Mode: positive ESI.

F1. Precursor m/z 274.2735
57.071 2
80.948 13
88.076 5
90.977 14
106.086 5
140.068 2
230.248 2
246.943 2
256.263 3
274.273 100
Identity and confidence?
Ion formula C16H36NO2+; adduct and structure open. A better scan would help confirm this. Observed at 287 s.

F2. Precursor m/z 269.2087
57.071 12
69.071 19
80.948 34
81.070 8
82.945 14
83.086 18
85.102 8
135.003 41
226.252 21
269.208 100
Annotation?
Ion formula C14H30NaO3+; adduct and structure open. Another ion of the same compound would help confirm this. Observed at 320 s.

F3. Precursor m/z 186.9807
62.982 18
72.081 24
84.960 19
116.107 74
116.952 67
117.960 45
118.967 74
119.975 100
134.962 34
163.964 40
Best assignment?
Likely inorganic or metal-containing ion. Observed at 293 s.

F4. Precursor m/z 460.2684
80.948 10
90.977 9
119.086 100 C9H11+
120.089 11
128.954 8
135.080 31 C9H11O+
152.942 5
303.686 5
408.324 6
439.753 5
Annotation?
Ion formula C26H38NO6+; adduct and structure open. A better scan would help confirm this. Observed at 310 s.

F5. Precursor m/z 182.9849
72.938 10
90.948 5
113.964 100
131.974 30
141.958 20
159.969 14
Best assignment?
Likely inorganic or metal-containing ion. Observed at 297 s.

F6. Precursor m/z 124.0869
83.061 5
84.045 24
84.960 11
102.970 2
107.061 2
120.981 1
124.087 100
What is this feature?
Tentative composition C6H10N3+. Observed at 310 s.

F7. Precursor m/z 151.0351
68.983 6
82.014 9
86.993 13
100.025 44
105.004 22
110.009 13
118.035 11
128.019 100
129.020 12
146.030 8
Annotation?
Probably not a sample metabolite as such: magnesium adduct ion, MgC5H7N2O2+. Observed at 294 s.

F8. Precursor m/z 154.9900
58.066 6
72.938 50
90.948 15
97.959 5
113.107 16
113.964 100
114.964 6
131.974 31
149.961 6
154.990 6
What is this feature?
Likely inorganic or metal-containing ion. Observed at 313 s.

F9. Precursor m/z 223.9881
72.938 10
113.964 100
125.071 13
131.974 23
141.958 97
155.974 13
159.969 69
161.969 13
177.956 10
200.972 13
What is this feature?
Likely inorganic or metal-containing ion. Observed at 311 s.

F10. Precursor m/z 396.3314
57.071 21 C4H9+
71.086 22 C5H11+
85.102 25 C6H13+
89.060 100 C4H9O2+
90.063 8
90.977 11
133.086 45 C6H13O3+
239.149 22 C10H23O6+
357.147 9
379.305 18 C20H43O6+
What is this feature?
Tentatively 2-[2-[2-[2-(2-decoxyethoxy)ethoxy]ethoxy]ethoxy]ethanol, CCCCCCCCCCOCCOCCOCCOCCOCCO or a related isomer (C20H42O6, [M+NH4]+). Class: Organooxygen compounds. Observed at 319 s.
Ranked candidates for C20H42O6 [M+NH4]+: 2-[2-[2-[2-(2-decoxyethoxy)ethoxy]ethoxy]ethoxy]ethanol, CCCCCCCCCCOCCOCCOCCOCCOCCO (51%); CCCCC(C)CCCCOCCOCCOCCOCCOCCO (6%); CCCCCCC(C)CCOCCOCCOCCOCCOCCO (5%); CC(C)CCCCCCCOCCOCCOCCOCCOCCO (4%); CCCCCC(C)CCCOCCOCCOCCOCCOCCO (4%); something else (30%)

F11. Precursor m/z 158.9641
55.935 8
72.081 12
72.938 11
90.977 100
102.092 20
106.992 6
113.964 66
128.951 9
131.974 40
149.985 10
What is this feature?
Likely inorganic or metal-containing ion. Observed at 318 s.

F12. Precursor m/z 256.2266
67.055 46 C5H7+
69.070 79 C5H9+
81.070 69 C6H9+
83.086 61 C6H11+
95.086 100 C7H11+
97.101 79 C7H13+
109.101 55 C8H13+
121.101 41 C9H13+
203.179 72 C15H23+
221.189 45 C15H25O+
Annotation?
C15H30NO2+; most likely C15H26O2 as [M+NH4]+. No structure assigned. Observed at 288 s.

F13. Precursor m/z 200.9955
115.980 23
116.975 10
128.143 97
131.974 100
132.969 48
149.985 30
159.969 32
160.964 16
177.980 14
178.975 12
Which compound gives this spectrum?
Likely inorganic or metal-containing ion. Observed at 300 s.

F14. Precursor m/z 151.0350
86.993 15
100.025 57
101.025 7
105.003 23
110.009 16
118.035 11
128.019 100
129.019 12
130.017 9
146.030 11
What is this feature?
Probably not a sample metabolite as such: magnesium adduct ion, MgC5H7N2O2+. Observed at 314 s.

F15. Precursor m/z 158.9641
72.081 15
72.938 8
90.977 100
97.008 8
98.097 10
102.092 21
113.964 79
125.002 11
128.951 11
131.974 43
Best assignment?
Likely inorganic or metal-containing ion. Observed at 297 s.

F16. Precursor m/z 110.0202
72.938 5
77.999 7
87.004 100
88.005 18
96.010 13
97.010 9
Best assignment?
Probably not a sample metabolite as such: magnesium adduct ion, MgC2H4N3O+. A better scan would help confirm this. Observed at 309 s.

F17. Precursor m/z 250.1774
57.071 35 C4H9+ from *CCCC
64.978 8
71.086 60 C5H11+ from *CCCCC
80.948 29
85.102 23 C6H13+
89.060 99
90.977 26
107.070 100
233.211 24
250.177 82 C13H25NNaO2+ precursor
Identity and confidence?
Likely 1-(heptan-2-ylamino)cyclopentane-1-carboxylic acid, CCCCCC(C)NC1(C(=O)O)CCCC1 (C13H25NO2, [M+Na]+). Another ion of the same compound would help confirm this. Observed at 300 s.

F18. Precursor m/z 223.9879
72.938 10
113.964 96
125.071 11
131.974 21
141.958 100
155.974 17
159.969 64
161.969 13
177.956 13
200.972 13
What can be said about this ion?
Likely inorganic or metal-containing ion. Observed at 289 s.

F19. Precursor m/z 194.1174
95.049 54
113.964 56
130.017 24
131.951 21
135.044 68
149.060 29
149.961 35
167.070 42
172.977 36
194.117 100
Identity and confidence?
C11H16NO2+; most likely C11H15NO2 as [M+H]+. No structure assigned. Much of the strong signal is not assigned to this ion. Observed at 288 s.

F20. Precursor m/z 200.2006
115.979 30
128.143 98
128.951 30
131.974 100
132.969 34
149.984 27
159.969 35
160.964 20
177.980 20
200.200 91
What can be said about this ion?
Ion formula C12H26NO+; adduct and structure open. A better scan would help confirm this. Much of the strong signal is not assigned to this ion. Observed at 308 s.

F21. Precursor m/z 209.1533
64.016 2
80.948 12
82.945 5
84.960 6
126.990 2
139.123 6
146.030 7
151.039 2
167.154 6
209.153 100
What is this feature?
Ion formula C13H21O2+; adduct and structure open. A better scan would help confirm this. Observed at 298 s.

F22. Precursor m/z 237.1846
57.071 94 C4H9+
71.086 14 C5H11+
90.977 100
95.086 14 C7H11+
99.081 12 C6H11O+
123.081 22 C8H11O+
137.096 26 C9H13O+
165.091 31 C10H13O2+
172.977 31
221.154 12 C14H21O2+
Annotation?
C15H25O2+; most likely C15H24O2 as [M+H]+. No structure assigned. Observed at 316 s.
Ranked candidates for C15H24O2 [M+H]+: 3,5-Di-tert-butyl-4-hydroxybenzyl alcohol, CC(C)(C)c1cc(CO)cc(C(C)(C)C)c1O (9%); Geranyl tiglate, CC=C(C)C(=O)OCC=C(C)CCC=C(C)C (6%); 2,6-di-tert-butyl-4-methoxyphenol, COc1cc(C(C)(C)C)c(O)c(C(C)(C)C)c1 (6%); something else (79%)

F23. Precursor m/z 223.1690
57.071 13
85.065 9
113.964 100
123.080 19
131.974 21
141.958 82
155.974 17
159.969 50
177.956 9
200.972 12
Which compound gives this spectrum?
C14H23O2+; most likely C14H22O2 as [M+H]+. No structure assigned. Much of the strong signal is not assigned to this ion. Observed at 297 s.

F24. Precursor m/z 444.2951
90.977 23
95.086 13 C7H11+
111.044 23 C6H7O2+
121.101 12 C9H13+
129.055 100 C6H9O3+
139.111 25 C9H15O+
143.070 18 C7H11O3+
195.138 36 C12H19O2+
213.148 69 C12H21O3+
215.127 25 C11H19O4+
Annotation?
Tentative composition C23H42NO7+. Observed at 298 s.

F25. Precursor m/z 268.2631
55.055 24 C4H7+
69.070 39 C5H9+
80.948 27
81.070 20 C6H9+
83.086 32 C6H11+
90.977 32
95.086 19 C7H11+
97.101 29 C7H13+
226.253 35 C15H32N+
268.263 100 C17H34NO+ precursor
Best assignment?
Tentative composition C17H34NO+. Observed at 290 s.
Ranked candidates for C17H33NO [M+H]+: N-[(E)-pentadec-2-enyl]acetamide, CCCCCCCCCCCCC=CCNC(C)=O (37%); something else (63%)

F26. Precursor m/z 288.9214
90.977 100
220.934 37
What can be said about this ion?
Likely inorganic or metal-containing ion. Observed at 291 s.

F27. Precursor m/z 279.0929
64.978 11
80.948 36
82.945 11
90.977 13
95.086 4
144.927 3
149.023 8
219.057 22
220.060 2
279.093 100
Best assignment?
Ion formula C18H16OP+; adduct and structure open. A better scan would help confirm this. Observed at 314 s.

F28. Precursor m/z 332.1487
80.948 6
105.034 8 C7H5O+
128.953 12
149.060 100 C9H9O2+
150.063 13
Which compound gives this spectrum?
Tentative composition C18H22NO5+. A better scan would help confirm this. Observed at 299 s.

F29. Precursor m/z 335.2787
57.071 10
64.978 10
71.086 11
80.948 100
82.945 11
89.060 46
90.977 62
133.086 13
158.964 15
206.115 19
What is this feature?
Ion formula C18H39O5+; adduct and structure open. Much of the strong signal is not assigned to this ion. Observed at 322 s.

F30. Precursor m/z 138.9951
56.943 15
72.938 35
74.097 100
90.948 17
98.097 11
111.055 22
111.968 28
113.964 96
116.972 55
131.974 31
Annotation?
Likely inorganic or metal-containing ion. Observed at 287 s.

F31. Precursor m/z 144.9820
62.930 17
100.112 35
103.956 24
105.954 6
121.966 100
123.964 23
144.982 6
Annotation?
Likely inorganic or metal-containing ion. Observed at 317 s.

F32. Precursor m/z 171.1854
72.045 6
72.081 4 C4H10N+
88.953 4
89.071 9
100.112 100 C6H14N+
101.116 7
128.143 10 C8H18N+
142.146 10
149.940 8
171.185 6 C10H23N2+ precursor
Annotation?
C10H23N2+; most likely C10H22N2 as [M+H]+. No structure assigned. Observed at 302 s.
Ranked candidates for C10H22N2 [M+H]+: N,N,N',N'-tetraethylethene-1,2-diamine, CCN(C=CN(CC)CC)CC (17%); something else (83%)

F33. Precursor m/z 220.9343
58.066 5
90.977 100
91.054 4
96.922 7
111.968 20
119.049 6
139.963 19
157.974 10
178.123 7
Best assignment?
Likely inorganic or metal-containing ion. Observed at 305 s.

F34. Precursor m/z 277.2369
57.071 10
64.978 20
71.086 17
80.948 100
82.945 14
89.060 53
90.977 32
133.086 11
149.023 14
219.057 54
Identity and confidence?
Ion formula C15H33O4+; adduct and structure open. Much of the strong signal is not assigned to this ion. Observed at 301 s.

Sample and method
Source: Homo sapiens
Acquired on: Q Exactive
Material: blood plasma
Data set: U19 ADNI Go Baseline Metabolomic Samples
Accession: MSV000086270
